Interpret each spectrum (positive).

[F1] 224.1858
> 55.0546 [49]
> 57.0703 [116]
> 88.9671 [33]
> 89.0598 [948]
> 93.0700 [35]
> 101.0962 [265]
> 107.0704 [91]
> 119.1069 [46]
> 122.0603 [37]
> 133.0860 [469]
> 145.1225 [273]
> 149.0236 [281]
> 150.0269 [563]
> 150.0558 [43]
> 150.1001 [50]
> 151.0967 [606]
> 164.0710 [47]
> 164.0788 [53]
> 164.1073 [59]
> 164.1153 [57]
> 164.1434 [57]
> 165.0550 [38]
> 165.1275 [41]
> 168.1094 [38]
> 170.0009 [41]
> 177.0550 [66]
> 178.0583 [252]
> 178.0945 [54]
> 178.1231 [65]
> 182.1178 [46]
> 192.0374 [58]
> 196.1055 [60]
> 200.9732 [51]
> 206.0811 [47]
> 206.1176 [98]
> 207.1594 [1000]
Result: [M+NH4]+ of C10H22O4; best candidate, uncertain: Triethylene glycol monobutyl ether, CCCCOCCOCCOCCO. Class: Organooxygen compounds. It comes off at 797 s.
Chance of each structure for C10H22O4 [M+NH4]+: Triethylene glycol monobutyl ether, CCCCOCCOCCOCCO, p=0.67; something else, p=0.33

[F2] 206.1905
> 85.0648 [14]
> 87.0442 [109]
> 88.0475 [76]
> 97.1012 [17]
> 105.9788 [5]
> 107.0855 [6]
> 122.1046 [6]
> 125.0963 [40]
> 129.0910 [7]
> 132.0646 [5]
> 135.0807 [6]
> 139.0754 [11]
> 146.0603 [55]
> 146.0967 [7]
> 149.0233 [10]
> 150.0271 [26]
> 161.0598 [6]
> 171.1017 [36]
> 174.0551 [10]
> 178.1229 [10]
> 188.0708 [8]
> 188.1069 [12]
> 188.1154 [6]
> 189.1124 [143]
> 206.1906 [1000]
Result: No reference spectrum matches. Formula: undetermined. By mass alone: 97.1012 C7H13+. It comes off at 797 s.

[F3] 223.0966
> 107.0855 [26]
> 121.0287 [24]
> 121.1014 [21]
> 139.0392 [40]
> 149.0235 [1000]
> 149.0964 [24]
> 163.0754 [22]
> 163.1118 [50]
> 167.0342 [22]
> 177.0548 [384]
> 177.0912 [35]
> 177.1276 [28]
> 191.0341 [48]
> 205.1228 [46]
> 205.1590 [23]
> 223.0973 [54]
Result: Tentatively Diethyl phthalate, CCOC(=O)c1ccccc1C(=O)OCC or a related isomer (C12H14O4, [M+H]+). It comes off at 798 s.
Chance of each structure for C12H14O4 [M+H]+: Diethyl phthalate, CCOC(=O)c1ccccc1C(=O)OCC, p=0.23; something else, p=0.77

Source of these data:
Listed for the study as a whole: Synechococcus, environmental samples
Instrument: Q Exactive HF
Preparation in this study: Extracts analysed by reversed-phase LC-MS/MS on a Q Exactive HF in positive mode; triplicate injections.
Study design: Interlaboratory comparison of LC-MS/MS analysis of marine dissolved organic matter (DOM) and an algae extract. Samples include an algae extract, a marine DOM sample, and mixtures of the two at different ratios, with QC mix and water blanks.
Method: positive mode LC-MS/MS, Q Exactive HF
Material: algae extract
Dataset: DOM Interlab-LCMS 2021 - Lab24
Keywords: InterLab Study, DOM
